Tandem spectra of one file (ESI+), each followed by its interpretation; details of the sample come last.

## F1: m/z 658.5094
(177.1118,0.07) <C8H17O4+> / (133.0858,0.50) <C6H13O3+> / (117.0909,0.06) <C6H13O2+> / (89.0596,1.00) <C4H9O2+> / (87.0439,0.11) <C4H7O2+> / (85.1012,0.11) <C6H13+> / (73.0647,0.05) <C4H9O+> / (71.0855,0.21) <C5H11+> / (69.0699,0.04) <C5H9+> / (57.0701,0.23) <C4H9+>
Result: [M+NH4]+ of C33H68O11; a weak lead is C13-Alcohol-10-ethoxylate, CCCCCCCCCCCCCOCCOCCOCCOCCOCCOCCOCCOCCOCCOCCO or something close to it. Eluted at 11.3 min.
Chance of each structure for C33H68O11 [M+NH4]+: C13-Alcohol-10-ethoxylate, CCCCCCCCCCCCCOCCOCCOCCOCCOCCOCCOCCOCCOCCOCCO (0.38) | CC(C)CCCCCCCCCCOCCOCCOCCOCCOCCOCCOCCOCCOCCOCCO (0.04) | other (0.58)

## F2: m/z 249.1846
(219.9911,0.04) / (162.0992,0.12) / (161.0959,1.00) <C11H13O+ loss of C5H12O> / (160.1242,0.05) / (118.0779,0.25) <C9H10+•> / (105.0697,0.05) <C8H9+ loss of C8H16O2> / (96.0684,0.03) / (57.0699,0.03) / (53.8989,0.03)
Result: C16H25O2+; most likely C16H24O2 as [M+H]+. No structure assigned. Eluted at 11.3 min.

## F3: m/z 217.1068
(217.1056,0.92) <precursor> / (173.0807,0.83) <C8H13O4+ loss of C2H4O> / (155.0702,1.00) <C8H11O3+ loss of C2H6O2> / (135.9264,0.08) / (111.0441,0.38) <C6H7O2+ loss of C4H10O3> / (101.0596,0.08) <C5H9O2+ loss of C5H8O3> / (83.0855,0.06) <C6H11+ loss of C4H6O5> / (83.0488,0.17) <C5H7O+ loss of C5H10O4> / (69.0697,0.19) <C5H9+ loss of C5H8O5> / (55.0544,0.05) <C4H7+ loss of C6H10O5>
Result: [M+H]+ of C10H16O5; best candidate, uncertain: Lactone G (AA-DEG), O=C1CCCCC(=O)OCCOCCO1. Eluted at 11.3 min.
Chance of each structure: Lactone G (AA-DEG), O=C1CCCCC(=O)OCCOCCO1 as [M+H]+ (0.66) | bis(2-hydroxyethyl) hexanedioate, O=C(CCCCC(=O)OCCO)OCCO as [M+H-H2O]+ (0.07) | 6-[2-(2-hydroxyethoxy)ethoxy]-6-oxohexanoic acid, O=C(O)CCCCC(=O)OCCOCCO as [M+H-H2O]+ (0.06) | other (0.21)

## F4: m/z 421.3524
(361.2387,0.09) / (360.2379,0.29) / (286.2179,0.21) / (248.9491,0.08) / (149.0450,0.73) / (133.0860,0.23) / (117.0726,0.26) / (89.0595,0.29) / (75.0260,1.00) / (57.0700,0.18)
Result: The ion is C23H49O6+. This ion alone may not settle the call. Some main peaks are unassigned, so the spectrum may be mixed. Eluted at 11.3 min.

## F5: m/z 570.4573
(177.1119,0.10) <C8H17O4+> / (133.0857,0.55) <C6H13O3+> / (117.0906,0.06) <C6H13O2+> / (89.0595,1.00) <C4H9O2+> / (87.0439,0.08) <C4H7O2+> / (85.1011,0.13) <C6H13+> / (71.0855,0.24) <C5H11+> / (69.0699,0.06) <C5H9+> / (59.0493,0.07) <C3H7O+> / (57.0701,0.29) <C4H9+>
Result: [M+NH4]+ of C29H60O9; a weak lead is CCCCCCCCCCCCCOCCOCCOCCOCCOCCOCCOCCOCCO or something close to it. Class: Organooxygen compounds. Eluted at 11.3 min.
Chance of each structure for C29H60O9 [M+NH4]+: CCCCCCCCCCCCCOCCOCCOCCOCCOCCOCCOCCOCCO (0.54) | CC(C)CCCCCCCCCCOCCOCCOCCOCCOCCOCCOCCOCCO (0.05) | CCCCCCCCCCCC(C)OCCOCCOCCOCCOCCOCCOCCOCCO (0.04) | other (0.37)

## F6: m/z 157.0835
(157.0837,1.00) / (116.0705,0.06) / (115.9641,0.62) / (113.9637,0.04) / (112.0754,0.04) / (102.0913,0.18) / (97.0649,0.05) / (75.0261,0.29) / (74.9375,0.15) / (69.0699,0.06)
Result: By mass alone: 116.0705 C5H10NO2+. Eluted at 11.3 min.

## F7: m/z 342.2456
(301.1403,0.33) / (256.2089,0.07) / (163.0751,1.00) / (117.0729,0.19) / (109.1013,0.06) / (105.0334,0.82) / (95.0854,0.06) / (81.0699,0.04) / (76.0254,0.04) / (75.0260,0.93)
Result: Formula candidates: C19H36NO2S+, score 0.86. The first would be C19H35NO2S as [M+H]+. Under C19H36NO2S+: main product ions: 256.2089 C15H30NS+, 163.0751 C10H11O2+, 117.0729 C6H13S+, 109.1013 C8H13+, 105.0334 C7H5O+, 95.0854 C7H11+, 75.0260 C3H7S+. Eluted at 11.3 min.

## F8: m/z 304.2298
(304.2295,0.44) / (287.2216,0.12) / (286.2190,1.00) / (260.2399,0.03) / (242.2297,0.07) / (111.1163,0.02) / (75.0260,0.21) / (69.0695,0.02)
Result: Formula candidates: C16H34NO2S+, score 0.41. Losses from the precursor: H2O to 286.2190. Eluted at 11.3 min.

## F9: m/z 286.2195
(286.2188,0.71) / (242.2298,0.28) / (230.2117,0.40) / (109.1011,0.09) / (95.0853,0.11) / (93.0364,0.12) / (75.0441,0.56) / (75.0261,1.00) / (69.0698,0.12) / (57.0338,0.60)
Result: Losses from the precursor: CO2 to 242.2298. By mass alone: 109.1011 C8H13+, 95.0853 C7H11+, 75.0441 C3H7O2+, 69.0698 C5H9+, 57.0338 C3H5O+. Eluted at 11.3 min.

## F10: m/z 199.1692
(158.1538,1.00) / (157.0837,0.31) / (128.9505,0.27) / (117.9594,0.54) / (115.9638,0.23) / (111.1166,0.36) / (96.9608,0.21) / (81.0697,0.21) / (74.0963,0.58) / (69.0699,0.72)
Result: C12H23O2+; most likely C12H22O2 as [M+H]+. No structure assigned. Some main peaks are unassigned, so the spectrum may be mixed. Eluted at 11.3 min.

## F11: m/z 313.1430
(279.2313,0.14) / (261.2211,0.07) / (149.0233,0.42) <C8H5O3+ loss of C11H16O> / (147.1169,0.08) <C11H15+ loss of C8H6O4> / (135.1167,0.08) <C10H15+ loss of C9H6O4> / (109.1010,0.06) <C8H13+> / (95.0856,0.09) <C7H11+> / (91.0542,1.00) <C7H7+> / (81.0698,0.11) <C6H9+> / (71.0853,0.08) <C5H11+>
Result: Likely Benzyl butyl phthalate, CCCCOC(=O)c1ccccc1C(=O)OCc1ccccc1 or a close isomer (C19H20O4, [M+H]+). Class: Benzene and substituted derivatives. Eluted at 11.3 min.
Chance of each structure for C19H20O4 [M+H]+: Benzyl butyl phthalate, CCCCOC(=O)c1ccccc1C(=O)OCc1ccccc1 (0.89) | other (0.11)

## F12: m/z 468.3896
(177.1120,0.08) / (133.0858,0.46) / (117.0908,0.04) / (89.0596,1.00) / (87.0439,0.04) <C4H7O2+> / (85.1011,0.07) <C6H13+> / (73.0646,0.04) / (71.0855,0.17) <C5H11+> / (57.0701,0.19) <C4H9+>
Result: [M+NH4]+ of C24H50O7; a weak lead is Hexaethylene glycol monododecyl ether, CCCCCCCCCCCCOCCOCCOCCOCCOCCOCCO or something close to it. Class: Organooxygen compounds. Eluted at 11.3 min.
Chance of each structure for C24H50O7 [M+NH4]+: Hexaethylene glycol monododecyl ether, CCCCCCCCCCCCOCCOCCOCCOCCOCCOCCO (0.56) | other (0.44)

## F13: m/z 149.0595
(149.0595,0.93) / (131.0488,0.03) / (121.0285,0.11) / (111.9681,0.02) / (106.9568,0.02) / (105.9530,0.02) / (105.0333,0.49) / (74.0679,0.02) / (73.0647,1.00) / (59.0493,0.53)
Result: The ion is C9H9O2+. Possibly formed in the source. Eluted at 11.4 min.

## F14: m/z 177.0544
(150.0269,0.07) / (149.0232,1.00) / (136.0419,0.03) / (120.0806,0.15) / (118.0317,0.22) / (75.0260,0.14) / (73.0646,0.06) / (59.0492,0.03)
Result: Formula candidates: C10H9O3+, score 0.71. Losses from the precursor: C2H4 to 149.0232. Eluted at 11.4 min.

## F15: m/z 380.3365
(266.2065,0.04) / (195.1221,0.23) <C8H19O5+ loss of C12H27N> / (177.1132,0.04) / (151.0963,0.04) <C6H15O4+> / (133.0857,0.41) / (89.0596,1.00) / (85.1012,0.04) <C6H13+> / (75.0261,0.04) / (71.0853,0.16) <C5H11+> / (57.0699,0.19) <C4H9+>
Result: Likely 3,6,9,12-Tetraoxatetracosan-1-ol, CCCCCCCCCCCCOCCOCCOCCOCCO or a close isomer (C20H42O5, [M+NH4]+). Class: Organooxygen compounds. Eluted at 11.4 min.
Chance of each structure for C20H42O5 [M+NH4]+: 3,6,9,12-Tetraoxatetracosan-1-ol, CCCCCCCCCCCCOCCOCCOCCOCCO (0.80) | 2-[2-[2-[2-(5-methylundecoxy)ethoxy]ethoxy]ethoxy]ethanol, CCCCCCC(C)CCCCOCCOCCOCCOCCO (0.05) | other (0.15)

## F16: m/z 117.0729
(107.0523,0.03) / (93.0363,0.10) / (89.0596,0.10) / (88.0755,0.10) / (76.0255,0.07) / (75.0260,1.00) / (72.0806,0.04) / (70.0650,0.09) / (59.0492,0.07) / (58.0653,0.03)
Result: Losses from the precursor: C3H6 to 75.0260. Eluted at 11.4 min.

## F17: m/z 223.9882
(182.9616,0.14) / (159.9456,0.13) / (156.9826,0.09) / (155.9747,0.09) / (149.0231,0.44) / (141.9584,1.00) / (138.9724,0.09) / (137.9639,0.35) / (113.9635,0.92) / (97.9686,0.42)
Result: Likely inorganic or metal-containing ion. Eluted at 11.4 min.

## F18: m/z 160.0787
(160.0778,0.04) <precursor> / (136.0426,0.19) / (133.0649,0.06) / (119.0304,0.04) / (118.0316,1.00) <C4H8NOS+ loss of C3H6> / (114.0910,0.16) <C6H12NO+ loss of CH2S> / (93.0361,0.05) <C3H9OS+ loss of C4H5N> / (92.0525,0.52) <C3H10NS+ loss of C4H4O> / (75.0260,0.67) <C3H7S+ loss of C4H7NO> / (74.0420,0.12)
Result: Ion formula probably C7H14NOS+. Eluted at 11.4 min.

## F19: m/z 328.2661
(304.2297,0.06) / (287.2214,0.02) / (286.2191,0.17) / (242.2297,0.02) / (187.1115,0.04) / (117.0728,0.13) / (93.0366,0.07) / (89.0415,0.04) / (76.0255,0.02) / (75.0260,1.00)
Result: Formula candidates: C19H38NOS+, score 0.34. Losses from the precursor: C3H6 to 286.2191. Eluted at 11.4 min.

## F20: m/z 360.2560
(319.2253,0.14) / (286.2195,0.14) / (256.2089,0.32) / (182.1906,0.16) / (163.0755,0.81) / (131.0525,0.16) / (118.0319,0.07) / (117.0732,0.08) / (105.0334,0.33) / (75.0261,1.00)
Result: Formula candidates: C19H38NO3S+, score 0.80. The first would be C19H37NO3S as [M+H]+. Under C19H38NO3S+: fragments: 286.2195 C16H32NOS+, 256.2089 C15H30NS+, 182.1906 C12H24N+, 163.0755 C10H11O2+, 131.0525 C6H11OS+, 118.0319 C4H8NOS+, 117.0732 C6H13S+, 105.0334 C7H5O+, 75.0261 C3H7S+. Eluted at 11.4 min.

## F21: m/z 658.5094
(286.2191,0.04) / (177.1118,0.08) <C8H17O4+> / (133.0858,0.58) <C6H13O3+> / (89.0595,1.00) <C4H9O2+> / (87.0441,0.13) <C4H7O2+> / (85.1008,0.04) <C6H13+> / (75.0260,0.18) / (71.0855,0.05) <C5H11+> / (59.0492,0.15) <C3H7O+> / (57.0700,0.13) <C4H9+>
Result: [M+NH4]+ of C33H68O11; a weak lead is C13-Alcohol-10-ethoxylate, CCCCCCCCCCCCCOCCOCCOCCOCCOCCOCCOCCOCCOCCOCCO or something close to it. Class: Organooxygen compounds. Eluted at 11.4 min.
Chance of each structure for C33H68O11 [M+NH4]+: C13-Alcohol-10-ethoxylate, CCCCCCCCCCCCCOCCOCCOCCOCCOCCOCCOCCOCCOCCOCCO (0.51) | CC(C)CCCCCCCCCCOCCOCCOCCOCCOCCOCCOCCOCCOCCOCCO (0.05) | other (0.44)

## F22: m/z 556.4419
(425.4473,0.05) / (211.1228,0.05) / (177.1123,0.07) <C8H17O4+> / (133.0861,0.36) <C6H13O3+> / (117.0913,0.06) <C6H13O2+> / (89.0596,1.00) <C4H9O2+> / (87.0439,0.11) <C4H7O2+> / (85.1010,0.07) <C6H13+> / (71.0854,0.06) <C5H11+> / (57.0700,0.20) <C4H9+>
Result: Likely Octaethylene glycol monododecyl ether, CCCCCCCCCCCCOCCOCCOCCOCCOCCOCCOCCOCCO or a close isomer (C28H58O9, [M+NH4]+). Eluted at 11.5 min.
Chance of each structure for C28H58O9 [M+NH4]+: Octaethylene glycol monododecyl ether, CCCCCCCCCCCCOCCOCCOCCOCCOCCOCCOCCOCCO (0.73) | other (0.27)

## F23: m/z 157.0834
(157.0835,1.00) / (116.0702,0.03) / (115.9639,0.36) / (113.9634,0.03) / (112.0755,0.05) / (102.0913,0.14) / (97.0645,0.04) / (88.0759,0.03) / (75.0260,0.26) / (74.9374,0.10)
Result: By mass alone: 116.0702 C5H10NO2+, 88.0759 C4H10NO+. Eluted at 11.5 min.

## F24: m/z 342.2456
(301.1415,0.12) / (256.2088,0.06) <C15H30NS+ loss of C4H6O2> / (173.1324,0.07) <C13H17+ loss of C6H19NO2S> / (163.0751,0.45) <C10H11O2+ loss of C9H25NS> / (117.0727,0.18) <C6H13S+> / (109.1014,0.05) <C8H13+> / (105.0334,0.29) <C7H5O+> / (95.0856,0.04) / (93.0365,0.04) <C3H9OS+> / (75.0260,1.00) <C3H7S+>
Result: Ion formula probably C19H36NO2S+. A better scan would help confirm this. Eluted at 11.5 min.

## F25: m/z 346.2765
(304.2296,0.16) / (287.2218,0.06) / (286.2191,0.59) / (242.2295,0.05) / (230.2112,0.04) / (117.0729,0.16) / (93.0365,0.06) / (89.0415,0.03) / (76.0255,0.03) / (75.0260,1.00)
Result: Formula candidates: C19H40NO2S+, score 0.16. Losses from the precursor: C3H6 to 304.2296. Eluted at 11.5 min.

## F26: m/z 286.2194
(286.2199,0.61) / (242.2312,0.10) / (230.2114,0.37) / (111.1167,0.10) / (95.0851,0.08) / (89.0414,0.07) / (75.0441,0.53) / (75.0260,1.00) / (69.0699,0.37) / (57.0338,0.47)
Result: By mass alone: 111.1167 C8H15+, 95.0851 C7H11+, 75.0441 C3H7O2+, 69.0699 C5H9+, 57.0338 C3H5O+. Eluted at 11.5 min.

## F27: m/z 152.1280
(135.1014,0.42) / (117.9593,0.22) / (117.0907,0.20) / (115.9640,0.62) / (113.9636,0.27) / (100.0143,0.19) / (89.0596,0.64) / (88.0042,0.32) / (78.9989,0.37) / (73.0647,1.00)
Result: [M+NH4]+ of C6H14O3; best candidate, uncertain: 2-(2-Ethoxyethoxy)ethanol, CCOCCOCCO. Some main peaks are unassigned, so the spectrum may be mixed. Eluted at 11.5 min.

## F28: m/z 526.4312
(327.2007,0.03) / (177.1118,0.08) / (133.0858,0.57) / (89.0596,1.00) / (87.0439,0.03) / (85.1009,0.07) <C6H13+> / (71.0852,0.08) <C5H11+> / (57.0701,0.10) <C4H9+>
Result: [M+NH4]+ of C27H56O8; a weak lead is CCCCCCCCCCCCCOCCOCCOCCOCCOCCOCCOCCO or something close to it. Eluted at 11.5 min.
Chance of each structure for C27H56O8 [M+NH4]+: CCCCCCCCCCCCCOCCOCCOCCOCCOCCOCCOCCO (0.70) | CC(C)CCCCCCCCCCOCCOCCOCCOCCOCCOCCOCCO (0.04) | other (0.26)

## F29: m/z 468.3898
(339.2508,0.05) / (279.8000,0.05) / (184.2258,0.05) / (162.9193,0.06) / (150.8803,0.05) / (133.0858,0.35) / (89.0596,1.00) / (71.0852,0.05) <C5H11+> / (67.8878,0.04) / (57.0700,0.22) <C4H9+>
Result: [M+NH4]+ of C24H50O7; a weak lead is Hexaethylene glycol monododecyl ether, CCCCCCCCCCCCOCCOCCOCCOCCOCCOCCO or something close to it. Class: Organooxygen compounds. Eluted at 11.5 min.
Chance of each structure for C24H50O7 [M+NH4]+: Hexaethylene glycol monododecyl ether, CCCCCCCCCCCCOCCOCCOCCOCCOCCOCCO (0.58) | other (0.42)

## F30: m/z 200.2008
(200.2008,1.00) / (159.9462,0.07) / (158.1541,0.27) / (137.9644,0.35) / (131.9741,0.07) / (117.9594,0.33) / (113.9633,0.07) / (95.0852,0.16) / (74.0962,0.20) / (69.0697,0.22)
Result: C12H26NO+; most likely C12H25NO as [M+H]+. No structure assigned. Eluted at 11.5 min.

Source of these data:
The study covers: Bacteria, Fungi
Acquired on: Q Exactive Plus
Material: wood shavings extract
Extract: 50% methanol soak
Method: reverse phase LC-MS/MS, Q Exactive Plus
Project: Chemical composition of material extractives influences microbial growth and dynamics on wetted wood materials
Keywords: metabolomics, built environment, wood
